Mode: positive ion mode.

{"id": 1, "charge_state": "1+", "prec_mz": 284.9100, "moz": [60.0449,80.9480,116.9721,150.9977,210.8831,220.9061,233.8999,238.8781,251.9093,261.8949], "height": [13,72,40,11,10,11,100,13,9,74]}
Likely inorganic or metal-containing ion. tR 977 s.

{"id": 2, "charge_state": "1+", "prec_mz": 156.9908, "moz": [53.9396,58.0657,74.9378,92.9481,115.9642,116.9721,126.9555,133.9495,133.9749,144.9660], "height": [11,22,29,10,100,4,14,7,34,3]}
Likely inorganic or metal-containing ion. tR 1110 s.

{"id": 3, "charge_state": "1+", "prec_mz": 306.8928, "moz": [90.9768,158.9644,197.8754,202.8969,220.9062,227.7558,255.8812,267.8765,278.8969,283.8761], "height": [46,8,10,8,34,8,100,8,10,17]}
Likely inorganic or metal-containing ion. tR 971 s.

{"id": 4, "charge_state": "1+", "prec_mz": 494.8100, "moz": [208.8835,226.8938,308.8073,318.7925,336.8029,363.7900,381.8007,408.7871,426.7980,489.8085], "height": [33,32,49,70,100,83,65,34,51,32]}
Likely inorganic or metal-containing ion. tR 1205 s.

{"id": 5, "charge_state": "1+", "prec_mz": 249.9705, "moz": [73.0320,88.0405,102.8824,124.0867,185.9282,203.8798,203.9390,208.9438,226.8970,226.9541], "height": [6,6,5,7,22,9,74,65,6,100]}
Likely inorganic or metal-containing ion. tR 997 s.

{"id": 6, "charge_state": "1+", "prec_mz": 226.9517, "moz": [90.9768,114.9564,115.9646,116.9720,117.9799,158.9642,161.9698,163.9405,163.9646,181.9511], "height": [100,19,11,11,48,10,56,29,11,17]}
Likely inorganic or metal-containing ion. tR 1084 s.

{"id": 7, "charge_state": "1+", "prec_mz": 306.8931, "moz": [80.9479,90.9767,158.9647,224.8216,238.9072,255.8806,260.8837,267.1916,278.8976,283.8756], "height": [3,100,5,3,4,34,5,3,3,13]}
Likely inorganic or metal-containing ion. tR 1127 s.

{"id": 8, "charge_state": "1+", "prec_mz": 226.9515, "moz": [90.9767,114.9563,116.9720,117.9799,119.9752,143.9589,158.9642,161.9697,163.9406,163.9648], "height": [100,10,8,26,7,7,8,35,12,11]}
Likely inorganic or metal-containing ion. tR 1134 s.

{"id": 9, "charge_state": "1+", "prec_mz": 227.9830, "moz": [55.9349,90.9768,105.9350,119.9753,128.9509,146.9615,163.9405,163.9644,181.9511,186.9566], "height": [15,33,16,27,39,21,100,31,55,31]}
Likely inorganic or metal-containing ion. tR 1049 s.

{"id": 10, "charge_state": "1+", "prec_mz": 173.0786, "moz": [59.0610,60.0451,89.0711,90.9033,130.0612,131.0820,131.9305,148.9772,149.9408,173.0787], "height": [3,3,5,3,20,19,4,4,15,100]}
Unassigned. tR 1152 s.

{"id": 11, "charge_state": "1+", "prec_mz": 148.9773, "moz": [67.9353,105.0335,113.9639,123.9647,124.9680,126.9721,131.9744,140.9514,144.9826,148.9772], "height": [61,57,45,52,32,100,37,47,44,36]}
Likely inorganic or metal-containing ion. tR 1054 s.

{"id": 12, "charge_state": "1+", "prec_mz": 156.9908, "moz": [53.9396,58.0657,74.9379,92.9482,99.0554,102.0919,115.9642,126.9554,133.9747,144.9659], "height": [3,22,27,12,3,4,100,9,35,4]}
Likely inorganic or metal-containing ion. tR 1137 s.

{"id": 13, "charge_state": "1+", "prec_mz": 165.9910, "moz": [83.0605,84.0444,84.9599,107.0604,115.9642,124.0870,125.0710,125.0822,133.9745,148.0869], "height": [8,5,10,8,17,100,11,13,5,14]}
No confident match or formula. tR 1202 s.

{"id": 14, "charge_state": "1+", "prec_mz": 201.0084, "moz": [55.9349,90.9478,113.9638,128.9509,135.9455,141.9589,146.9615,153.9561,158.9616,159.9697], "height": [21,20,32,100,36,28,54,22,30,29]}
Likely inorganic or metal-containing ion. tR 1022 s.

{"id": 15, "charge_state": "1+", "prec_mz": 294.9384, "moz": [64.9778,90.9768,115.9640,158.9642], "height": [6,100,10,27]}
Likely inorganic or metal-containing ion. tR 1094 s.

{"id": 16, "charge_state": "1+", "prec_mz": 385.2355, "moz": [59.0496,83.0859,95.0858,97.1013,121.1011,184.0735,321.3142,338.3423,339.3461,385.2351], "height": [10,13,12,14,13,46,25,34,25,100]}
Unassigned. tR 1073 s.

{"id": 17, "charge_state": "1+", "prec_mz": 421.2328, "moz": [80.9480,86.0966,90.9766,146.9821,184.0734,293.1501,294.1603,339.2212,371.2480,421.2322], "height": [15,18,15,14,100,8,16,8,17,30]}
Not annotated. tR 1007 s.

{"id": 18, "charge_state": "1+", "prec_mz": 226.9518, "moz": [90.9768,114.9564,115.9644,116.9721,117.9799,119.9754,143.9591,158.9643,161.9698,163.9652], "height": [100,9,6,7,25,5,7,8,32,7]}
Likely inorganic or metal-containing ion. tR 1178 s.

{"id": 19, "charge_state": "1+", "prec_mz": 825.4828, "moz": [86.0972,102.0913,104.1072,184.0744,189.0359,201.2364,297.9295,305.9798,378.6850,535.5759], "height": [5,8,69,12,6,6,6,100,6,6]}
Best ion formula, uncertain: C44H76KNaO8P+. Another ion of the same compound would help confirm this. tR 1023 s.

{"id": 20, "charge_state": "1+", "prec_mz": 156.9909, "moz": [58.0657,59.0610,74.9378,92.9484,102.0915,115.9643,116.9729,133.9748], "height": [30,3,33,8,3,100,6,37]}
Likely inorganic or metal-containing ion. tR 1187 s.

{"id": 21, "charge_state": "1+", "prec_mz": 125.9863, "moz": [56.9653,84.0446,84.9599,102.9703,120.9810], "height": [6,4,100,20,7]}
Probably not a sample metabolite as such: calcium adduct ion, CaC3H4NO2+. tR 1012 s.

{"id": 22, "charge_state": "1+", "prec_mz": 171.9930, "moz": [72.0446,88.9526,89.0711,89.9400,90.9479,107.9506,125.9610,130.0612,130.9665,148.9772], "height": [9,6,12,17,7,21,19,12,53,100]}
Likely inorganic or metal-containing ion. tR 1049 s.

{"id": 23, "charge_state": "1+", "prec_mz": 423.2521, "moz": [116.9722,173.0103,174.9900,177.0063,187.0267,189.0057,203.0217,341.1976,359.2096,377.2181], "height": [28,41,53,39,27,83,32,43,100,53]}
Unknown. tR 1111 s.

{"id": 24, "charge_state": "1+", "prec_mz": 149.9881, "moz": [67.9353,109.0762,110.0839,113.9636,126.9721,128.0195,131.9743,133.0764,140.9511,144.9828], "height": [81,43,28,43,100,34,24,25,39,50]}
Unknown. tR 1045 s.

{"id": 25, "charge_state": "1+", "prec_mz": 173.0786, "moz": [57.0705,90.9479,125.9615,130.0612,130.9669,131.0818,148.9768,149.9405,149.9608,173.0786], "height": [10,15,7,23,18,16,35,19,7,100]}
Best ion formula, uncertain: C6H14NaO4+. The call may need more than this one scan. tR 1111 s.

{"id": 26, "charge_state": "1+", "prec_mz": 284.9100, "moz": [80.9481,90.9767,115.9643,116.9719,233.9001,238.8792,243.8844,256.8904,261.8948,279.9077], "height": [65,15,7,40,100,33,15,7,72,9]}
Likely inorganic or metal-containing ion. tR 1084 s.

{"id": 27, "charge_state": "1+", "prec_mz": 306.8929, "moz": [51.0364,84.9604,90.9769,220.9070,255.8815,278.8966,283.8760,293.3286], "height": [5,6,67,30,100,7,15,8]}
Likely inorganic or metal-containing ion. tR 1031 s.

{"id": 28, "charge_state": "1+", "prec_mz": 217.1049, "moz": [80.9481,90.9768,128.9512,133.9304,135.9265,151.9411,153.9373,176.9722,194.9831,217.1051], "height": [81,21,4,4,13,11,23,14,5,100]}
Likely inorganic or metal-containing ion. tR 1100 s.

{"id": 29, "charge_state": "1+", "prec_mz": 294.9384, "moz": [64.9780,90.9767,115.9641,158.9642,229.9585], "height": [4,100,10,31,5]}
Likely inorganic or metal-containing ion. tR 1057 s.

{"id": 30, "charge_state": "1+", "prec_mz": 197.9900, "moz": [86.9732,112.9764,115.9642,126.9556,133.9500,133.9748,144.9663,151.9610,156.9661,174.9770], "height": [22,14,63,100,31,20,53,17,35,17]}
Likely inorganic or metal-containing ion. tR 992 s.

{"id": 31, "charge_state": "1+", "prec_mz": 178.1228, "moz": [55.9349,58.0657,88.9685,91.0543,119.0493,120.0524,128.9509,146.9615,155.9751,178.1228], "height": [2,18,2,11,47,2,7,4,3,100], "assignment": ["","C3H8N+ dimethyliminium","","C7H7+","C8H7O+ from *CC(=O)c1ccccc1","","","","","C11H16NO+ (precursor)"]}
[M]+ of C11H16NO, probably trimethyl(phenacyl)azanium, C[N+](C)(C)CC(=O)c1ccccc1. A better scan would help confirm this. tR 949 s.
Candidates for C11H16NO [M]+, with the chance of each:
- 0.72 trimethyl(phenacyl)azanium, C[N+](C)(C)CC(=O)c1ccccc1
- 0.28 other

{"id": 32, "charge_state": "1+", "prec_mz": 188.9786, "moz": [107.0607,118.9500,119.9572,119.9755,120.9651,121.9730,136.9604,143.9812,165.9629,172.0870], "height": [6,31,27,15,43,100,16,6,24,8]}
Likely inorganic or metal-containing ion. tR 1118 s.

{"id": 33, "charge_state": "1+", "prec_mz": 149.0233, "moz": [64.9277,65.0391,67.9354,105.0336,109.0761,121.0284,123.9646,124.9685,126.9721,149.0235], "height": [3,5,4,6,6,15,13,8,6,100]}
Ion formula C8H5O3+; adduct and structure open. tR 1158 s.

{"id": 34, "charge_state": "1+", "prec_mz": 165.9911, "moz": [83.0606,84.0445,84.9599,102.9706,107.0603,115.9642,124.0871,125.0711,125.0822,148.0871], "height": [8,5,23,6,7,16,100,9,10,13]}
Unknown. tR 1167 s.

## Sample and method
Mass spectrometer: Q-Exactive plus
Dose: 0.1 relative concentration
Material: NIST standard mixture
Method: MS1 resolution 35K, TOP4
Run type: standard
Study: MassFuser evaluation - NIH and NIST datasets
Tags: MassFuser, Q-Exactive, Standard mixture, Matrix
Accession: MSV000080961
